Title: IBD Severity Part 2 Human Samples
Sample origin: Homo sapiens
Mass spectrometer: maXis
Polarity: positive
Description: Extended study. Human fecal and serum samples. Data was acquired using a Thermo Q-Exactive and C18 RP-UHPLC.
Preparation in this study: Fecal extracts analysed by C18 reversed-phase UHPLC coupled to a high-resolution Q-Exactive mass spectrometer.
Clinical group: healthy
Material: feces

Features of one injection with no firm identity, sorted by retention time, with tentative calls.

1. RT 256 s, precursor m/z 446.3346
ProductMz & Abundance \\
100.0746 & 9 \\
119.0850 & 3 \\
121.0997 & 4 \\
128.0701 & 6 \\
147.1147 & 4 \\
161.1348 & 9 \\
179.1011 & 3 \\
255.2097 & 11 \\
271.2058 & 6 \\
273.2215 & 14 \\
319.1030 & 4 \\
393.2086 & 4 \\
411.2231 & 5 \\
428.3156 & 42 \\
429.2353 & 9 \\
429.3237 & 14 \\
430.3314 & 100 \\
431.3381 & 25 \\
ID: Composition C27H44NO4+; not identified further.

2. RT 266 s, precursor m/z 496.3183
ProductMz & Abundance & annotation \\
110.0699 & 4 &  \\
124.1121 & 4 & C8H14N+ \\
148.0813 & 4 &  \\
161.1332 & 11 & C12H17+ \\
162.1345 & 5 &  \\
189.0973 & 4 &  \\
201.1622 & 5 & C15H21+ \\
255.2085 & 11 & C19H27+ \\
323.1830 & 4 &  \\
353.1732 & 12 &  \\
380.3344 & 9 &  \\
381.3318 & 4 &  \\
398.3417 & 100 & C27H44NO+ (H3PO4 lost) \\
399.3479 & 26 &  \\
416.3524 & 39 & C27H46NO2+ (HPO3 lost) \\
417.3533 & 14 &  \\
451.2359 & 9 &  \\
452.2479 & 4 &  \\
ID: Ion formula probably C27H47NO5P+. Confidence 0.52.
Structure candidates for C27H46NO5P [M+H]+, most likely first: CC1CCC2(NC1)OC1CC3C4CCC5CC(OPOOO)CCC5(C)C4CCC3(C)C1C2C (0.34); CCCCCCCCC=CCCCCCCCC(=O)NC(COP(=O)(O)O)Cc1ccccc1 (0.04); not listed (0.62)

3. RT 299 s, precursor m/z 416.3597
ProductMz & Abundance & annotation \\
107.0877 & 12 &  \\
119.0809 & 7 &  \\
124.1139 & 16 &  \\
126.1302 & 12 &  \\
145.0990 & 9 & C11H13+ \\
147.1159 & 10 & C11H15+ \\
151.1106 & 7 & C10H15O+ \\
159.1162 & 18 & C12H15+ \\
161.1323 & 100 & C12H17+ \\
162.1344 & 17 &  \\
187.1504 & 12 &  \\
255.2122 & 59 & C19H27+ \\
256.2140 & 9 &  \\
273.2232 & 79 &  \\
274.2254 & 22 &  \\
398.3410 & 84 & C27H44NO+ (H2O lost) \\
399.3472 & 20 &  \\
414.3336 & 10 &  \\
ID: Likely Tomatidine, CC1CCC2(NC1)OC1CC3C4CCC5CC(O)CCC5(C)C4CCC3(C)C1C2C (C27H45NO2, [M+H]+). Likely class: Steroids and steroid derivatives. Confidence 0.89.
Structure candidates for C27H45NO2 [M+H]+, most likely first: Tomatidine, CC1CCC2(NC1)OC1CC3C4CCC5CC(O)CCC5(C)C4CCC3(C)C1C2C (0.89); not listed (0.11)

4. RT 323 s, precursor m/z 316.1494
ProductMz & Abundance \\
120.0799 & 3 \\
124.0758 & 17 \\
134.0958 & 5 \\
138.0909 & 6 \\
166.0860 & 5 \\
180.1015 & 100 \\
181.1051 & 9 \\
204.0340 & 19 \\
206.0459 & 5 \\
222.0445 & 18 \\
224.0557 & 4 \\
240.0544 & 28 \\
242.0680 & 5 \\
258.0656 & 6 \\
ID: Probably not a sample metabolite as such: calcium adduct ion, CaC13H26NO5+. Confidence 0.51.

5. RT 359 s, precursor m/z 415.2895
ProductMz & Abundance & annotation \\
81.0701 & 18 & C6H9+ \\
93.0704 & 21 & C7H9+ \\
107.0852 & 24 & C8H11+ \\
119.0861 & 28 & C9H11+ \\
121.1018 & 38 & C9H13+ \\
135.1156 & 32 & C10H15+ \\
147.1156 & 27 & C11H15+ \\
149.1318 & 32 & C11H17+ \\
161.1332 & 28 & C12H17+ \\
175.1483 & 29 & C13H19+ \\
215.1809 & 21 &  \\
221.1528 & 20 & C14H21O2+ \\
261.1857 & 18 & C17H25O2+ \\
357.2794 & 80 & C24H37O2+ (C2H2O2 lost) \\
358.2821 & 24 &  \\
395.2258 & 59 &  \\
396.2249 & 19 &  \\
413.2360 & 100 &  \\
ID: Ion formula probably C26H39O4+. Possibly formed in the source. Confidence 0.88.

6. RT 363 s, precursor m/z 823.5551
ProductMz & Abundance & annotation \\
357.2745 & 61 & C24H37O2+ \\
363.3081 & 25 & C20H43O5+ \\
375.2875 & 24 & C24H39O3+ \\
415.2877 & 25 &  \\
427.2875 & 23 &  \\
429.2333 & 26 & C24H38KO4+ \\
431.2486 & 76 & C24H40KO4+ \\
433.2463 & 24 &  \\
447.2522 & 47 &  \\
449.2612 & 100 &  \\
450.2717 & 38 &  \\
467.2706 & 43 & C24H44KO6+ \\
627.3900 & 64 &  \\
627.8910 & 47 &  \\
628.3951 & 50 &  \\
720.9636 & 24 &  \\
820.5570 & 27 &  \\
821.5337 & 62 &  \\
ID: Ion formula probably C48H80KO8+. This ion alone may not settle the call. Confidence 0.74.

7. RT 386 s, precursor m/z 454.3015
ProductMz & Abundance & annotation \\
71.0865 & 5 & C5H11+ \\
85.1038 & 5 &  \\
93.0715 & 3 &  \\
95.0480 & 3 &  \\
98.9831 & 12 & H4O4P+ \\
109.1004 & 9 & C8H13+ \\
155.0108 & 10 &  \\
282.2775 & 18 & C18H36NO+ \\
313.2736 & 100 & C19H37O3+ \\
314.2798 & 12 &  \\
315.2827 & 4 &  \\
ID: Probably LPE 16:0, C21H44NO7P, as [M+H]+. Confidence 0.82.

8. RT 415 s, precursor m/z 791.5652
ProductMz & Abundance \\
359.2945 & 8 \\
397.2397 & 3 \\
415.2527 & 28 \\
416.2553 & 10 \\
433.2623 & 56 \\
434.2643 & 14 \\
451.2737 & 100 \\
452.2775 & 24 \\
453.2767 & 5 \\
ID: Ion formula probably C48H80KO6+. This ion alone may not settle the call.
